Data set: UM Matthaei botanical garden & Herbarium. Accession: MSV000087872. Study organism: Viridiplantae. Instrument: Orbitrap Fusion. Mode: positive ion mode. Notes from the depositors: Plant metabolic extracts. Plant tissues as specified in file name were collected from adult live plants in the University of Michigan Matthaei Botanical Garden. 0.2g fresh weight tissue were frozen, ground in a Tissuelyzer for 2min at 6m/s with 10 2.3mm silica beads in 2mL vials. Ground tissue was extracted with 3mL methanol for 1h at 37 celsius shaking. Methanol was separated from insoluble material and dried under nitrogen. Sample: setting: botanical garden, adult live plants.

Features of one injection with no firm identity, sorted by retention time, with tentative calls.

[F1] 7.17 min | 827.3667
827.3662   10000 [C38H60NaO18+ (precursor)]
700.5626   262
523.6662   239
455.1886   1276 [C20H32NaO10+]
437.1815   1017 [C22H29O9+]
413.1777   839 [C18H30NaO9+]
395.1696   328 [C20H27O8+]
385.1518   272
304.7711   273
293.0645   423 [C12H14NaO7+]
251.0524   513 [C10H12NaO6+]
191.0314   1459 [C8H8NaO4+]
169.0495   412 [C8H9O4+]
109.1013   295 [C8H13+]
109.0285   453 [C6H5O2+]
78.0041   193
71.9169   228
Best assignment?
Ion C38H60NaO18+, likely [M+Na]+ of C38H60O18; structure open.

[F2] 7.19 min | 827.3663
827.3664   10000 [C38H60NaO18+ (precursor)]
552.8827   220
455.1873   1691
437.1784   1074 [C20H30NaO9+]
413.1779   724 [C18H30NaO9+]
395.1669   251
346.3674   192
333.6555   199
293.0625   401
286.1291   192
251.0526   667 [C10H12NaO6+]
191.0317   1888 [C8H8NaO4+]
169.0499   392 [C8H9O4+]
114.8449   169
112.9073   168
109.0285   175 [C6H5O2+]
What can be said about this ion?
Ion C38H60NaO18+, likely [M+Na]+ of C38H60O18; structure open.

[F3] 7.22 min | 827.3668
827.3664   10000 [C38H60NaO18+ (precursor)]
455.1888   1689 [C20H32NaO10+]
437.1806   1093 [C22H29O9+]
413.1764   1148 [C27H25O4+]
400.4002   168
395.1679   529 [C18H28NaO8+]
377.1594   186 [C20H25O7+]
339.7920   193
293.0623   312
251.0527   739 [C10H12NaO6+]
221.7924   163
220.1324   177
210.8584   204
191.0315   2151 [C8H8NaO4+]
169.0492   398 [C8H9O4+]
152.0136   179
109.0284   188 [C6H5O2+]
96.9259   159
76.9485   169
What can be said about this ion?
Ion C38H60NaO18+, likely [M+Na]+ of C38H60O18; structure open.

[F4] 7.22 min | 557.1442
437.0868   10000 [C23H17O9+]
311.0552   4436 [C17H11O6+]
285.0760   4980 [C16H13O5+]
153.0182   2698 [C7H5O4+]
137.0595   557 [C8H9O2+]
What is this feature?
[M+H]+ of C31H24O10; a weak lead is COc1ccc(C2CC(=O)c3c(O)cc(O)cc3O2)cc1-c1c(O)cc(O)c2c1OC(c1ccc(O)cc1)CC2=O or something close to it. Class: Flavonoids.

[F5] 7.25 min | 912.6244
912.6227   1132 [C46H90NO16+ (precursor)]
747.2376   557
676.9572   442
506.7146   401
305.2473   3169 [C20H33O2+]
279.1935   436
261.2217   565 [C18H29O+]
235.1699   2095 [C15H23O2+]
219.1233   495 [C10H19O5+]
217.1588   1026 [C15H21O+]
209.1174   615 [C12H17O3+]
205.1594   1054 [C14H21O+]
191.1428   1038 [C13H19O+]
191.1060   520 [C12H15O2+]
177.1123   3425 [C8H17O4+]
175.0965   543 [C8H15O4+]
165.0913   1198 [C10H13O2+]
147.0805   1063 [C10H11O+]
133.0860   8530 [C6H13O3+]
131.0706   1345 [C6H11O3+]
121.0651   1180 [C8H9O+]
107.9000   447
89.0602   10000 [C4H9O2+]
87.0447   2373 [C4H7O2+]
71.0862   2991 [C5H11+]
Which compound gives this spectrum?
Tentative composition C46H90NO16+.
Possible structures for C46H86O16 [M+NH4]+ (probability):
CCCCCCCCCCc1ccc(OCCOCCOCCOCCOCCOCCOCCOCCOCCOCCOCCOCCOCCOCCOCCO)cc1 (in silico) (13%)
something else (87%)

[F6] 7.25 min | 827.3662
827.3677   10000 [C38H60NaO18+ (precursor)]
745.8346   547
521.3643   479 [C34H49O4+]
455.1888   1570 [C20H32NaO10+]
437.1800   876 [C20H30NaO9+]
413.1762   659 [C27H25O4+]
395.1649   597 [C27H23O3+]
260.2544   457
251.0525   616 [C10H12NaO6+]
191.0315   1791 [C8H8NaO4+]
109.1016   605 [C8H13+]
Best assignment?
Ion C38H60NaO18+, likely [M+Na]+ of C38H60O18; structure open.

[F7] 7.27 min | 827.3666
827.3664   10000 [C38H60NaO18+ (precursor)]
745.8932   420
549.4014   235
455.1894   1342 [C20H32NaO10+]
437.1786   1272 [C20H30NaO9+]
413.1776   824 [C18H30NaO9+]
395.1673   306 [C18H28NaO8+]
293.0625   222
251.0526   681 [C10H12NaO6+]
247.1341   205 [C15H19O3+]
201.0985   193
191.0317   1132 [C8H8NaO4+]
169.0502   228 [C8H9O4+]
126.0296   183
121.9060   197
109.1012   231 [C8H13+]
109.0289   427 [C6H5O2+]
103.9053   177
69.0594   198
65.9301   154
What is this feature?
Ion C38H60NaO18+, likely [M+Na]+ of C38H60O18; structure open.

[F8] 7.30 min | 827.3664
827.3663   10000 [C38H60NaO18+ (precursor)]
746.0474   452
596.4163   275
534.1832   247
455.1877   1364
437.1797   1345 [C20H30NaO9+]
418.8268   261
413.1793   720 [C18H30NaO9+]
395.1649   522 [C27H23O3+]
371.7945   280
293.0630   333 [C12H14NaO7+]
251.0524   687 [C10H12NaO6+]
191.0318   1945 [C8H8NaO4+]
184.0723   334 [C9H12O4+•]
109.1017   320 [C8H13+]
83.9271   222
70.8935   200
Which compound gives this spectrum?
Ion C38H60NaO18+, likely [M+Na]+ of C38H60O18; structure open.

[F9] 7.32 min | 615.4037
615.4050   10000 [C40H55O5+ (precursor)]
597.3934   1179 [C40H53O4+ loss of H2O]
523.3423   7759 [C33H47O5+ loss of C7H8]
505.3315   845 [C33H45O4+]
287.2022   822
237.1461   814
221.1533   6177 [C14H21O2+]
221.1326   1041 [C17H17+]
209.1326   887 [C16H17+]
207.1382   1567 [C13H19O2+]
203.1432   1658 [C14H19O+]
195.1357   876
195.1197   851
189.1277   986 [C13H17O+]
183.1173   933 [C14H15+]
181.1224   1760 [C11H17O2+]
173.1329   883 [C13H17+]
171.1167   1633 [C13H15+]
169.1011   1050 [C13H13+]
165.0911   2925 [C10H13O2+]
163.1119   1063 [C11H15O+]
159.1166   880 [C12H15+]
157.1013   1500 [C12H13+]
151.0754   1782 [C9H11O2+]
145.1013   1769 [C11H13+]
133.1012   1125 [C10H13+]
125.0964   1943 [C8H13O+]
123.0804   882 [C8H11O+]
121.1015   1575 [C9H13+]
119.0858   1626 [C9H11+]
107.0859   2522 [C8H11+]
97.0653   1107 [C6H9O+]
95.0861   1212 [C7H11+]
83.0862   5659 [C6H11+]
81.0706   886 [C6H9+]
55.0551   1392 [C4H7+]
Best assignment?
Tentative composition C40H55O5+.

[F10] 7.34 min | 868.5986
781.4941   437 [C39H73O15+ loss of C5H13N]
305.2475   3286 [C20H33O2+]
261.2217   668 [C18H29O+]
235.1692   2163 [C15H23O2+]
221.1383   428 [C10H21O5+]
217.1592   1448 [C15H21O+]
209.1173   759 [C12H17O3+]
205.1587   784 [C14H21O+]
191.1427   1085 [C13H19O+]
177.1122   2842 [C8H17O4+]
175.0967   563 [C8H15O4+]
165.0910   1090 [C10H13O2+]
147.0804   899 [C10H11O+]
133.0860   8535 [C6H13O3+]
131.0703   1016 [C6H11O3+]
121.0651   1401 [C8H9O+]
117.0912   503 [C6H13O2+]
89.0602   10000 [C4H9O2+]
87.0446   1995 [C4H7O2+]
71.0862   3018 [C5H11+]
What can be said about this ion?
Tentative composition C44H86NO15+.
Possible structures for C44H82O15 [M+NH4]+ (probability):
CCCCCCCCCCc1ccc(OCCOCCOCCOCCOCCOCCOCCOCCOCCOCCOCCOCCOCCOCCO)cc1 (in silico) (22%)
something else (78%)

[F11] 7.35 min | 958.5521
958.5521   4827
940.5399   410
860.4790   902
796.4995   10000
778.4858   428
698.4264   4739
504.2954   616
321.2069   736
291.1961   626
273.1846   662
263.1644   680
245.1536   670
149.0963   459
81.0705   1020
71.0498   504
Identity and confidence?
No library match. Formula: undetermined. Mass differences fit C6H10O5 to 796.4995. Small ions: 81.0705 C6H9+.

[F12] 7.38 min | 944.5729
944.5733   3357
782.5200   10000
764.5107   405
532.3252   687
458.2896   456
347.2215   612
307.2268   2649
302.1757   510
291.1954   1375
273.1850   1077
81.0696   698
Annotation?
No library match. Formula: undetermined. Mass differences fit C6H10O5 to 782.5200. Small ions: 81.0696 C6H9+.

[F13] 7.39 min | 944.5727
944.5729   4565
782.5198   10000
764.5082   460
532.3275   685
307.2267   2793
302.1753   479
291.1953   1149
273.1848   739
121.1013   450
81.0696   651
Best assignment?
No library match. Formula: undetermined. Mass differences fit C6H10O5 to 782.5198. Small ions: 81.0696 C6H9+.

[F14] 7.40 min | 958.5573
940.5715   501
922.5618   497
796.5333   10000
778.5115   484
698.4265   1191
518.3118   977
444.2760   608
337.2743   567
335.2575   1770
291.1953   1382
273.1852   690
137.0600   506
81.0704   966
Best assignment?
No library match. Formula: undetermined. Small ions: 137.0600 C8H9O2+, 81.0704 C6H9+.

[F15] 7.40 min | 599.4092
599.4097   2693 [C40H55O4+ (precursor)]
507.3472   453 [C33H47O4+ loss of C7H8]
427.2844   603 [C27H39O4+]
391.2629   612 [C27H35O2+]
299.2009   527 [C20H27O2+]
287.2007   834 [C19H27O2+]
247.1693   1733 [C16H23O2+]
221.1536   10000 [C14H21O2+]
203.1431   1554 [C14H19O+]
185.1325   444 [C14H17+]
183.1169   589 [C14H15+]
181.1223   596 [C11H17O2+]
171.1168   483 [C13H15+]
165.0911   3484 [C10H13O2+]
163.1117   549 [C11H15O+]
157.1013   489 [C12H13+]
151.0755   407 [C9H11O2+]
147.0805   460 [C10H11O+]
121.1014   613 [C9H13+]
119.0858   478 [C9H11+]
Which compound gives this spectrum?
Tentative composition C40H55O4+.

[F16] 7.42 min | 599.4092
599.4094   3933 [C40H55O4+ (precursor)]
507.3471   1892 [C33H47O4+ loss of C7H8]
427.2846   626 [C27H39O4+]
391.2617   665
365.2469   576
299.2017   427 [C20H27O2+]
287.2003   792 [C19H27O2+]
247.1697   1581 [C16H23O2+]
221.1536   10000 [C14H21O2+]
211.1482   466 [C16H19+]
207.1370   417
203.1432   1360 [C14H19O+]
185.1326   446 [C14H17+]
183.1165   543 [C14H15+]
181.1225   612 [C11H17O2+]
171.1165   503 [C13H15+]
165.0910   3542 [C10H13O2+]
163.1118   555 [C11H15O+]
157.1013   714 [C12H13+]
147.0806   445 [C10H11O+]
145.1012   537 [C11H13+]
133.1011   456 [C10H13+]
121.1017   646 [C9H13+]
119.0859   521 [C9H11+]
What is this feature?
Tentative composition C40H55O4+.
